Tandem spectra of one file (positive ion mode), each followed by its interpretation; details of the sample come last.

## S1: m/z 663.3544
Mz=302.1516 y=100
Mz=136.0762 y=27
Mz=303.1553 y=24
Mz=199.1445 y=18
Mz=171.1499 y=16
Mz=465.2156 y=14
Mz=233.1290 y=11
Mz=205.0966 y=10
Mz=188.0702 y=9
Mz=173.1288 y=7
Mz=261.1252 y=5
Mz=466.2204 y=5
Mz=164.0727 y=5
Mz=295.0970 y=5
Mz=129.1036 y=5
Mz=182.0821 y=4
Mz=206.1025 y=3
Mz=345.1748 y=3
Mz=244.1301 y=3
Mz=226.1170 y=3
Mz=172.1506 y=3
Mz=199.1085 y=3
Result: [M+H]+ of C35H46N6O7; probably Tynorphin, CC(C)C(N)C(=O)NC(C(=O)NC(Cc1ccc(O)cc1)C(=O)N1CCCC1C(=O)NC(Cc1c[nH]c2ccccc12)C(=O)O)C(C)C or a near isomer. Class: Polypeptides. Estimated probability 0.74. tR 4.7 min.
Peaks:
465.2156 = C25H29N4O5+
205.0966 = C11H13N2O2+
199.1445 = C10H19N2O2+
188.0702 = C11H10NO2+
173.1288 = C8H17N2O2+
171.1499 = C9H19N2O+
136.0762 = C8H10NO+
129.1036 = C6H13N2O+
Possible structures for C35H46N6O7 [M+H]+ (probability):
Tynorphin, CC(C)C(N)C(=O)NC(C(=O)NC(Cc1ccc(O)cc1)C(=O)N1CCCC1C(=O)NC(Cc1c[nH]c2ccccc12)C(=O)O)C(C)C: 0.74
other: 0.26

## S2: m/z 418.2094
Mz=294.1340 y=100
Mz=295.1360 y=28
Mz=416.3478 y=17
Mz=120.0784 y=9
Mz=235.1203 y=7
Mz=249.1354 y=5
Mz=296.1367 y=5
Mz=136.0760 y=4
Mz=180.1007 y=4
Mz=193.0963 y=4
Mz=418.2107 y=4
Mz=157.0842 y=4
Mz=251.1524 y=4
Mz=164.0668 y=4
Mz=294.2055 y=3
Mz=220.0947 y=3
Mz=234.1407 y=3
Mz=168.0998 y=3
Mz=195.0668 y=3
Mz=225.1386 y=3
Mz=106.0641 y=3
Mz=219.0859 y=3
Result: Formula: undetermined. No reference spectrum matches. tR 5.2 min.

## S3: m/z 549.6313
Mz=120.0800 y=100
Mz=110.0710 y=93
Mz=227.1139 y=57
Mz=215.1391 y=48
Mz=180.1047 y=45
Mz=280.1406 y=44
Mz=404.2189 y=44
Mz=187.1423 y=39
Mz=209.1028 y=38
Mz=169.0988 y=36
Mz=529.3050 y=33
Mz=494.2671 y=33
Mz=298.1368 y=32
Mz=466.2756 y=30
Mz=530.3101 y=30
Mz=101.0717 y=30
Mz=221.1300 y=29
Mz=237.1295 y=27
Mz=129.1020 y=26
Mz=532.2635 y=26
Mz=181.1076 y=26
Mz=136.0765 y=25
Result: Small ions: 101.0717 C4H9N2O+. Formula: undetermined. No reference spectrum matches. tR 4.4 min.

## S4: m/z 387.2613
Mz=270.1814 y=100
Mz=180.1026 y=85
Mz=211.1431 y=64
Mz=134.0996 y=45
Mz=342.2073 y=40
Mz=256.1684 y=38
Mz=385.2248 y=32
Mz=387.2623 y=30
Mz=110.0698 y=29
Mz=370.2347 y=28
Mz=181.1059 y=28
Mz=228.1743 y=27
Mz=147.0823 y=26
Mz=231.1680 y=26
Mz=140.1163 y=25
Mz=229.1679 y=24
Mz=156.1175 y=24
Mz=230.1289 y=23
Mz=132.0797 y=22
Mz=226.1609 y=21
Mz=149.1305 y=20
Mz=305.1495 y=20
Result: Neutral losses: NH3 to 370.2347. Ranked ion formulas (unconfirmed): C18H35N4O5+, score 0.22. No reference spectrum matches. tR 4.6 min.

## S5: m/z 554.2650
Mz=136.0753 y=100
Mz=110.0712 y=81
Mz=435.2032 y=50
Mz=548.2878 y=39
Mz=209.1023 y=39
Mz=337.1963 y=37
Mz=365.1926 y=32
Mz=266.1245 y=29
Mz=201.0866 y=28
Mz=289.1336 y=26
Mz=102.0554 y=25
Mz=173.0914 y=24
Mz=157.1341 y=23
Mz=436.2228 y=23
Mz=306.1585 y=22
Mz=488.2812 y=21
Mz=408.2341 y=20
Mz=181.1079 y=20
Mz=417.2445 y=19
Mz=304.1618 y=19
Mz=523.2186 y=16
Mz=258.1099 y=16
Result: Neutral losses: CH5N to 523.2186. Small ions: 102.0554 C4H8NO2+. Formula: undetermined. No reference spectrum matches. tR 3.9 min.

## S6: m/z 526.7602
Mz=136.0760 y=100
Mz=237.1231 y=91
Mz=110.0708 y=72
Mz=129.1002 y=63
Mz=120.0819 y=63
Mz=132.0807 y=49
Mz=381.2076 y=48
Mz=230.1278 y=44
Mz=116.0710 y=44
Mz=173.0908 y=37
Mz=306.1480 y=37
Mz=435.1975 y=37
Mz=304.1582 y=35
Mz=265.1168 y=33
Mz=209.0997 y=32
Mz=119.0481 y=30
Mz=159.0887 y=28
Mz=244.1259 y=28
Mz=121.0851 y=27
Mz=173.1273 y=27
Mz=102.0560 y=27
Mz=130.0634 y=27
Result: Small ions: 116.0710 C5H10NO2+, 102.0560 C4H8NO2+. Formula: undetermined. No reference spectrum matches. tR 4.2 min.

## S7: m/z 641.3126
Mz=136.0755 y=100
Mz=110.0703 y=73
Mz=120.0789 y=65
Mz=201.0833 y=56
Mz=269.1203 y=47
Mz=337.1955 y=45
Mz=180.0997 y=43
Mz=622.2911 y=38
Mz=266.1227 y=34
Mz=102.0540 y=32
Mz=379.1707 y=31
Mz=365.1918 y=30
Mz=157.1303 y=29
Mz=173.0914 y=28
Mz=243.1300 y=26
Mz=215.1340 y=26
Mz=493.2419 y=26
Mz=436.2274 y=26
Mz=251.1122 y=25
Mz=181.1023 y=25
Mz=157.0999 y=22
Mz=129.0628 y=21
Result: Small ions: 102.0540 C4H8NO2+. Formula: undetermined. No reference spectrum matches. tR 5.3 min.

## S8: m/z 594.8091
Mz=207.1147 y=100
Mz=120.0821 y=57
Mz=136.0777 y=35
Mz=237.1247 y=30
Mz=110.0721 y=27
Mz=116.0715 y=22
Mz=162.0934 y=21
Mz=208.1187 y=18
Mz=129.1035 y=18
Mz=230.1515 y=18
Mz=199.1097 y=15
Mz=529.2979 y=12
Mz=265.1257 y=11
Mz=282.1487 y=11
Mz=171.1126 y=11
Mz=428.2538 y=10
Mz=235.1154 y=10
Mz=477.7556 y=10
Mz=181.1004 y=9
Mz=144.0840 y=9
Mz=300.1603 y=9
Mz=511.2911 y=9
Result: Small ions: 129.1035 C6H13N2O+, 116.0715 C5H10NO2+. Formula: undetermined. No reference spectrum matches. tR 4.3 min.

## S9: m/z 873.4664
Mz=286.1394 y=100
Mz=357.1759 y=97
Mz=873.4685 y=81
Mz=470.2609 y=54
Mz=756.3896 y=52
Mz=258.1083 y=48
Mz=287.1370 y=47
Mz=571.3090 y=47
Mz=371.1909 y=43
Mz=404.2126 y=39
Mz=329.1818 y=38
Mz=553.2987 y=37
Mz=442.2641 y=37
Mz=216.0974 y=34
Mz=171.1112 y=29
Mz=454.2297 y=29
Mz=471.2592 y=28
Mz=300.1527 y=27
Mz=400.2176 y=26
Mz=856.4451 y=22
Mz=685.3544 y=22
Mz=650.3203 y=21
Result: Neutral losses: NH3 to 856.4451. Formula: undetermined. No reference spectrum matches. tR 3.8 min.

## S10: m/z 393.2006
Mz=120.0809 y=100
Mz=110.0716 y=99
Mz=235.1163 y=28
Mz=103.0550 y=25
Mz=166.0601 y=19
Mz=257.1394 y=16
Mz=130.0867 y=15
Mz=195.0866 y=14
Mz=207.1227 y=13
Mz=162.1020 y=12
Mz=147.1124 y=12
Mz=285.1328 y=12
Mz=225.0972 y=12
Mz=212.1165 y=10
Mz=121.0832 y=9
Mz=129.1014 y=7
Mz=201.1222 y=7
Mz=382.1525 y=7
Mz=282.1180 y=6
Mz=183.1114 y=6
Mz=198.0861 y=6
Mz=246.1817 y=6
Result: Ranked ion formulas (unconfirmed): C20H29N2O6+, score 0.17. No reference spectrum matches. tR 3.9 min.

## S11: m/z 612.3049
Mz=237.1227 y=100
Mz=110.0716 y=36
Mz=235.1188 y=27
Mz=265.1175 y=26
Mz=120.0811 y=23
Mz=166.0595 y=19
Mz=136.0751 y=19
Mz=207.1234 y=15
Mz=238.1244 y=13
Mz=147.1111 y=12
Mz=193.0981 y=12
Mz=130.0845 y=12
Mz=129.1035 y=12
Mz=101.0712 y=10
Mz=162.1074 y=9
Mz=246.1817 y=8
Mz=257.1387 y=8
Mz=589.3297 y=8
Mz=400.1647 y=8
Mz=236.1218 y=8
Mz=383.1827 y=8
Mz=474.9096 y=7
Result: Small ions: 129.1035 C6H13N2O+, 101.0712 C4H9N2O+. Formula: undetermined. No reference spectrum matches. tR 4.2 min.

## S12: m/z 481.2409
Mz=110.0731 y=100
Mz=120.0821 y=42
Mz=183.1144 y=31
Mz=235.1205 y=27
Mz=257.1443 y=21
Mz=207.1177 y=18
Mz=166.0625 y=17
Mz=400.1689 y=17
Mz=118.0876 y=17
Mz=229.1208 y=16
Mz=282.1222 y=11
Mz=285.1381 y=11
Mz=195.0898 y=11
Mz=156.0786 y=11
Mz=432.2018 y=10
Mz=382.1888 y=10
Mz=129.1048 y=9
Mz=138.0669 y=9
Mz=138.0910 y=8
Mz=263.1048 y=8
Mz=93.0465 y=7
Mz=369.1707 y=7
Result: Small ions: 118.0876 C5H12NO2+. Formula: undetermined. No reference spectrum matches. tR 4.3 min.

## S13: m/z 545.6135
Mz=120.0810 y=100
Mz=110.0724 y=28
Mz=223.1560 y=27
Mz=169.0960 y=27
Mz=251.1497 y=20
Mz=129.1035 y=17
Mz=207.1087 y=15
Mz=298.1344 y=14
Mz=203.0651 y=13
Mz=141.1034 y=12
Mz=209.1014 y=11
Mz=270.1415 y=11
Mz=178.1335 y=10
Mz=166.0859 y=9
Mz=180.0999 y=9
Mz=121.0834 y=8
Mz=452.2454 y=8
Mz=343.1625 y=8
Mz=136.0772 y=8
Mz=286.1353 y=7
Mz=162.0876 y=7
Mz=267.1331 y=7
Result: Small ions: 141.1034 C7H13N2O+, 129.1035 C6H13N2O+. Formula: undetermined. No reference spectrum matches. tR 4.6 min.

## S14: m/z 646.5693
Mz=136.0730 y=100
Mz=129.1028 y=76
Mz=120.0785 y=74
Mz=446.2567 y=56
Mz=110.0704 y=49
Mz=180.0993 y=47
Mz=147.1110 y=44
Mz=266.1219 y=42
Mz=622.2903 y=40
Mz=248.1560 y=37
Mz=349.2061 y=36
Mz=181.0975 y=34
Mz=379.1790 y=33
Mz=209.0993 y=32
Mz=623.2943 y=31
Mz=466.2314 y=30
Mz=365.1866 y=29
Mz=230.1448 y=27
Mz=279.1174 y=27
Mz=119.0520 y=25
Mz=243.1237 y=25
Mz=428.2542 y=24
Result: Small ions: 147.1110 C6H15N2O2+. Formula: undetermined. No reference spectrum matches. tR 5.5 min.

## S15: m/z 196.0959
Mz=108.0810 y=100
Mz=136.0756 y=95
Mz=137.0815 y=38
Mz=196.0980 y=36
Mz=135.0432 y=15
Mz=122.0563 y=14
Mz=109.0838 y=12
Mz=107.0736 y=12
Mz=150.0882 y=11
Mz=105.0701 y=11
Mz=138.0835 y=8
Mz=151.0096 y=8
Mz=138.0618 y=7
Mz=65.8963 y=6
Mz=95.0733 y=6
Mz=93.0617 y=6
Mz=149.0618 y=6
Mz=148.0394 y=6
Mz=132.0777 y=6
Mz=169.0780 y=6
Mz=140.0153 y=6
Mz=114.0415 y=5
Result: Likely formula C10H13NO3 ([M+H]+, ion C10H14NO3+). Estimated probability 0.81. tR 3.7 min.
Peaks:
196.0980 = C10H14NO3+ (precursor)
148.0394 = C8H6NO2+ (C2H8O lost)
136.0756 = C8H10NO+ (C2H4O2 lost)
135.0432 = C8H7O2+ (C2H7NO lost)
108.0810 = C7H10N+ (C3H4O3 lost)
105.0701 = C8H9+ (C2H5NO3 lost)

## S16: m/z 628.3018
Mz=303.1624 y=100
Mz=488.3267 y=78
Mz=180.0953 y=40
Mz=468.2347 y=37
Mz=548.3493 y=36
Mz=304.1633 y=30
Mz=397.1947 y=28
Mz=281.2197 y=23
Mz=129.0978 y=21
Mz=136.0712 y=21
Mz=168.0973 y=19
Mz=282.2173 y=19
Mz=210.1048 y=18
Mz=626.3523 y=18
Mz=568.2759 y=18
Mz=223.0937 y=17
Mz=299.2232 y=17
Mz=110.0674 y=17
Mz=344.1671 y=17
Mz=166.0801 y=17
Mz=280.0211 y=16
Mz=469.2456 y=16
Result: Neutral losses: C2H4O2 to 568.2759, SO3 to 548.3493. Formula: undetermined. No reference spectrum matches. tR 5.6 min.

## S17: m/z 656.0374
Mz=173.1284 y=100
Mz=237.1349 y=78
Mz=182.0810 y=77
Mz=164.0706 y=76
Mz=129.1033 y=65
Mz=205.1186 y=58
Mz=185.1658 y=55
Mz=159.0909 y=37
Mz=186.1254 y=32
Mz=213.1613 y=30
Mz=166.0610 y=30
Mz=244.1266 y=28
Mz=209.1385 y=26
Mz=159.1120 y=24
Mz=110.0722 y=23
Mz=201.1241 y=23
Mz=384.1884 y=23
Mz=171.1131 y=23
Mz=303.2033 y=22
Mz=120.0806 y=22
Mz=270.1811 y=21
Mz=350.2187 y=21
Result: Small ions: 129.1033 C6H13N2O+. Formula: undetermined. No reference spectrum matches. tR 4.7 min.

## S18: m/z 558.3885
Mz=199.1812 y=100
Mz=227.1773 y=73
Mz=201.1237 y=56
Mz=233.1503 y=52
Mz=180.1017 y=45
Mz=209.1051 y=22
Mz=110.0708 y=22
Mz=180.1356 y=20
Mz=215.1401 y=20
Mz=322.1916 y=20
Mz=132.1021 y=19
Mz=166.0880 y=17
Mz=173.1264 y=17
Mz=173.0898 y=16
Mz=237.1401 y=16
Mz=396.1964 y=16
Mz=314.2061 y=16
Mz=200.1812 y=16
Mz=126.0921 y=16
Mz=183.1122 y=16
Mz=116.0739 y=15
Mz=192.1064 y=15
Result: Likely formula C27H51N5O7 ([M+H]+, ion C27H52N5O7+). A better scan would help confirm this. Estimated probability 0.87. tR 4.9 min.
Peaks:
314.2061 = C15H28N3O4+
237.1401 = C16H17N2+
209.1051 = C14H13N2+
201.1237 = C9H17N2O3+
199.1812 = C11H23N2O+
192.1064 = C5H14N5O3+
183.1122 = C9H15N2O2+
180.1017 = C10H14NO2+
132.1021 = C6H14NO2+
126.0921 = C7H12NO+
110.0708 = C5H8N3+

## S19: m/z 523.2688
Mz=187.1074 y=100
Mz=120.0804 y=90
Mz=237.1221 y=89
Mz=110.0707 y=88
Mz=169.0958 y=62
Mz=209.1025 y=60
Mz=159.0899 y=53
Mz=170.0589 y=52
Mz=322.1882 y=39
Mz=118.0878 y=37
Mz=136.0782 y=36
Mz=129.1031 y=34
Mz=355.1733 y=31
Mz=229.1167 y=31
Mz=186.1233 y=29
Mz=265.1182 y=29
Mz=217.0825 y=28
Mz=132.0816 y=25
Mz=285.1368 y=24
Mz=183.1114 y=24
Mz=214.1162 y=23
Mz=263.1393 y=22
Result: Small ions: 118.0878 C5H12NO2+. Formula: undetermined. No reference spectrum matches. tR 3.9 min.

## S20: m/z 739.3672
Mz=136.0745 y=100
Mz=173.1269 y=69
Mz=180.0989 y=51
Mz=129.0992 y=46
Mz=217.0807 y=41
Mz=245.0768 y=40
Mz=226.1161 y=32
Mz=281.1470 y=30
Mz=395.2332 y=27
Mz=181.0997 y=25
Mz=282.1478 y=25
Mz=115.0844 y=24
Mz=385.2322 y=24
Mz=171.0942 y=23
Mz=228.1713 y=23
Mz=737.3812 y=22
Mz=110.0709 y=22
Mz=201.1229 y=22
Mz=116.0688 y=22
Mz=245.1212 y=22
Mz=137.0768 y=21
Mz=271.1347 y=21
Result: Small ions: 116.0688 C5H10NO2+, 115.0844 C5H11N2O+. Formula: undetermined. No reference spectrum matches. tR 5.5 min.

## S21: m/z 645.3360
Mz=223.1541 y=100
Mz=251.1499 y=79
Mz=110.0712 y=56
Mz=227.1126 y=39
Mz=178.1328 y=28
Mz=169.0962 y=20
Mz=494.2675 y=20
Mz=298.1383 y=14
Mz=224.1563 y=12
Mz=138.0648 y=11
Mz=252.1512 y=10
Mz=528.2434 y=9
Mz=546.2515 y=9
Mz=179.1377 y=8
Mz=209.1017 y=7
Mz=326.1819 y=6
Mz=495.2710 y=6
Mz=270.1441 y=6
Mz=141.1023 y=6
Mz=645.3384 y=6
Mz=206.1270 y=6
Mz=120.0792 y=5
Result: Ion formula probably C30H45N8O8+. Estimated probability 0.52. tR 3.9 min.
Peaks:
645.3384 = C30H45N8O8+ (precursor)
546.2515 = C26H36N5O8+ (C4H9N3 lost)
528.2434 = C26H34N5O7+
206.1270 = C11H16N3O+
178.1328 = C10H16N3+
169.0962 = C8H13N2O2+
141.1023 = C7H13N2O+
138.0648 = C6H8N3O+
110.0712 = C5H8N3+

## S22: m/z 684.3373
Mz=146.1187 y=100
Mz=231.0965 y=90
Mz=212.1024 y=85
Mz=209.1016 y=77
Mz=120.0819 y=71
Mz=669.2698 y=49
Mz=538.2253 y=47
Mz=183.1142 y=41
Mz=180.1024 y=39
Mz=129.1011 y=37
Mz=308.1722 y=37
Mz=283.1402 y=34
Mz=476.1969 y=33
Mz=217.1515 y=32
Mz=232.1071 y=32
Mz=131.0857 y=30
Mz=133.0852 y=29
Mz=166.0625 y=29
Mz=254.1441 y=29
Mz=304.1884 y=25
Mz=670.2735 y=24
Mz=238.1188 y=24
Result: Small ions: 146.1187 C7H16NO2+. Formula: undetermined. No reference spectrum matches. tR 5.0 min.

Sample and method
Organism: Homo sapiens
Acquired on: maXis
Study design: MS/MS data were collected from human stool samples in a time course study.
Run details: material: stool; method: maXis instrument, MS/MS
Dataset: Human Stool Study from Human Stool
